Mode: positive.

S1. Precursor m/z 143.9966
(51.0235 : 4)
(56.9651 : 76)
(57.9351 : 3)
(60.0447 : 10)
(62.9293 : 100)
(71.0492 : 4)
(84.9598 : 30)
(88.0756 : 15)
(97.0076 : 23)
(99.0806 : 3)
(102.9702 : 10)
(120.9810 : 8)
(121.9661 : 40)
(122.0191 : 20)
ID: Likely inorganic or metal-containing ion. It comes off at 660 s.

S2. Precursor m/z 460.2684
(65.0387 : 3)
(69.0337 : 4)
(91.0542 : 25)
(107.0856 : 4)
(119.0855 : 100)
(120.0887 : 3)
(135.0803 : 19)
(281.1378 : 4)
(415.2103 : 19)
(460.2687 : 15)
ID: Tentative composition C26H38NO6+. This scan alone may not settle the call. It comes off at 660 s.
Fragment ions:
  460.2687: precursor
  415.2103: C24H31O6+
  135.0803: C9H11O+
  119.0855: C9H11+
  91.0542: C7H7+

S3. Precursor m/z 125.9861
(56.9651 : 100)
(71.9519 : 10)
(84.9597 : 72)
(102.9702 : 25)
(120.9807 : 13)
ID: Likely inorganic or metal-containing ion. It comes off at 661 s.

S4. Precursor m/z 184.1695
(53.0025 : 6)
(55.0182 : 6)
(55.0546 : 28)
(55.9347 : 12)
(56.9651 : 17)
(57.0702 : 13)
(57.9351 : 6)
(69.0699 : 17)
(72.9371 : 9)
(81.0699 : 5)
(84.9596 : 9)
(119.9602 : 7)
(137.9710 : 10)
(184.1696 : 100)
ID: Likely formula C11H21NO ([M+H]+, ion C11H22NO+). It comes off at 661 s.
Fragment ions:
  184.1696: precursor
  81.0699: C6H9+
  69.0699: C5H9+
  57.0702: C4H9+
  55.0546: C4H7+
  55.0182: C3H3O+
  53.0025: C3HO+

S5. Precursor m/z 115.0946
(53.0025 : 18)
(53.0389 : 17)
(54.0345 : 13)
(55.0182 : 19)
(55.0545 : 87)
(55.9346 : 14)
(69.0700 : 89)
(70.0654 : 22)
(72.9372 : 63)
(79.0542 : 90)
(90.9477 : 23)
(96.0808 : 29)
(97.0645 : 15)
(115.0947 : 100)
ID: [M+H]+ of C6H11NO; best candidate, uncertain: Caprolactam, OC1=NCCCCC1. What was isolated is the M+1 isotope of that ion. It comes off at 662 s.

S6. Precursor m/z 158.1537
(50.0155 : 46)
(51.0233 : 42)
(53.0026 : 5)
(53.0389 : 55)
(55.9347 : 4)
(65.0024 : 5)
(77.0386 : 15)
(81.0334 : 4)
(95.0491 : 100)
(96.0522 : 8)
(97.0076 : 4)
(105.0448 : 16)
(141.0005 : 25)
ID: Tentative composition C9H20NO+. The call may need more than this one scan. It comes off at 662 s.

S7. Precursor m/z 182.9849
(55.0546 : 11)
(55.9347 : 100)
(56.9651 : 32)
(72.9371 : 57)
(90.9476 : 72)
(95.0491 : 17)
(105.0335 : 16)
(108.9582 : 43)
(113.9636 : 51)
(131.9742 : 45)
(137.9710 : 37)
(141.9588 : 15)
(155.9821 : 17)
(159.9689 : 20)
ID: Likely inorganic or metal-containing ion. It comes off at 663 s.

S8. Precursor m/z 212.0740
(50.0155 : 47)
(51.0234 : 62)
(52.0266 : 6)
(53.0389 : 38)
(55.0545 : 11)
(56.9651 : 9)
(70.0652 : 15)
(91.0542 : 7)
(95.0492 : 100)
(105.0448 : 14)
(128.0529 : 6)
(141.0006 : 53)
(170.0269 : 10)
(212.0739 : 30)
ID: Tentative composition C10H14NO2S+. It comes off at 663 s.
Fragment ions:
  212.0739: precursor
  170.0269: C7H8NO2S+
  141.0006: C6H5O2S+
  128.0529: C6H10NS+
  95.0492: C6H7O+
  91.0542: C7H7+
  70.0652: C4H8N+
  55.0545: C4H7+
  53.0389: C4H5+
  51.0234: C4H3+
  50.0155: C4H2+•
Possible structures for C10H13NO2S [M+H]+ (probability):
  0.44 1-(benzenesulfonyl)pyrrolidine, O=S(=O)(c1ccccc1)N1CCCC1
  0.56 none of these

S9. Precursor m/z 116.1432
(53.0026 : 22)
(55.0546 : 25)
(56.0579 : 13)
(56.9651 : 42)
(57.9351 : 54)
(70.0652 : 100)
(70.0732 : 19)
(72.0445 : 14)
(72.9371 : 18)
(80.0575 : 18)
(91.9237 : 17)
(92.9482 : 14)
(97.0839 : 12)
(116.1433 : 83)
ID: No confident formula. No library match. It comes off at 663 s.

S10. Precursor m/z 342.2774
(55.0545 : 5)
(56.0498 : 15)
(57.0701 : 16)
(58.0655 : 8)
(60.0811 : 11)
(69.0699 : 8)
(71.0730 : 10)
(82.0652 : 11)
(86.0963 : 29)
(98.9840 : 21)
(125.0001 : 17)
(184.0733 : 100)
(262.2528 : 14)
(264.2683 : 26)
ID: Fragments with one fitting formula: 86.0963 C5H12N+, 82.0652 C5H8N+, 69.0699 C5H9+, 60.0811 C3H10N+, 58.0655 C3H8N+, 57.0701 C4H9+, 56.0498 C3H6N+, 55.0545 C4H7+. No confident formula. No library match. It comes off at 663 s.

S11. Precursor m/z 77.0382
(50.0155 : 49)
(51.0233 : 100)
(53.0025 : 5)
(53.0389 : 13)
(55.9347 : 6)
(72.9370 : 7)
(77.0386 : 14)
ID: [M+H-H2O]+ of C6H6O; best candidate, uncertain: Phenol, Oc1ccccc1. It comes off at 664 s.
Fragment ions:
  77.0386: precursor
  51.0233: C4H3+
  50.0155: C4H2+•
Possible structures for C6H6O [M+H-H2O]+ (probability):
  0.68 Phenol, Oc1ccccc1
  0.32 none of these

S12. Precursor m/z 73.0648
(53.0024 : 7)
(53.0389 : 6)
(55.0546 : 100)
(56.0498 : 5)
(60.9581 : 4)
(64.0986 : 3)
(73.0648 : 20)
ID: Likely formula C4H8O ([M+H]+, ion C4H9O+). It comes off at 666 s.
Fragment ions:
  73.0648: precursor
  55.0546: C4H7+
Possible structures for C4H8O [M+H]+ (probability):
  0.16 Butanone, CCC(C)=O
  0.13 2-methylpropanal, CC(C)C=O
  0.07 Tetrahydrofuran, C1CCOC1
  0.06 3-Buten-1-ol, C=CCCO
  0.03 Cyclobutanol, OC1CCC1
  0.55 none of these

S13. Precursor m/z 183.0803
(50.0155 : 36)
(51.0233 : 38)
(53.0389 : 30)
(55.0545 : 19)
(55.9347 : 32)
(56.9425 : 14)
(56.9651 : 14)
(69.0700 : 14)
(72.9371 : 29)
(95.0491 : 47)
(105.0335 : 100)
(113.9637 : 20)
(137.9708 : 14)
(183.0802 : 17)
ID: [M+H]+ of C13H10O; best candidate, uncertain: Benzophenone, O=C(c1ccccc1)c1ccccc1. Likely class: Benzene and substituted derivatives. It comes off at 667 s.
Fragment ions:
  183.0802: precursor
  105.0335: C7H5O+
  95.0491: C6H7O+
  53.0389: C4H5+
  51.0233: C4H3+
  50.0155: C4H2+•
Possible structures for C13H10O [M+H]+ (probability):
  0.65 Benzophenone, O=C(c1ccccc1)c1ccccc1
  0.03 C=C1C=CC=C1C(=O)c1ccccc1 (in silico)
  0.32 none of these

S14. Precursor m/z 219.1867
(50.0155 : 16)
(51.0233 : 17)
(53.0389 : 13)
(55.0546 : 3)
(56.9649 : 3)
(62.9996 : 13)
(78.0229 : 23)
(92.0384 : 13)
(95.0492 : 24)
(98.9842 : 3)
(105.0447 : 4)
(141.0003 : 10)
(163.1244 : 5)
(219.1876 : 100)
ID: Tentative composition C12H28OP+. It comes off at 668 s.

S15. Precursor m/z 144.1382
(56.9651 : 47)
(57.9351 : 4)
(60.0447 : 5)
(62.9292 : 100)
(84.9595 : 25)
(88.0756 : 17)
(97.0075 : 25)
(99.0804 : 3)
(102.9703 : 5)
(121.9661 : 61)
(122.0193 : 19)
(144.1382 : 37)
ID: Likely formula C8H17NO ([M+H]+, ion C8H18NO+). Much of the strong signal is not assigned to this ion. It comes off at 669 s.

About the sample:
Species: Homo sapiens
Instrument: Q Exactive
Clinical group: first episode psychosis
Material: plasma
Project: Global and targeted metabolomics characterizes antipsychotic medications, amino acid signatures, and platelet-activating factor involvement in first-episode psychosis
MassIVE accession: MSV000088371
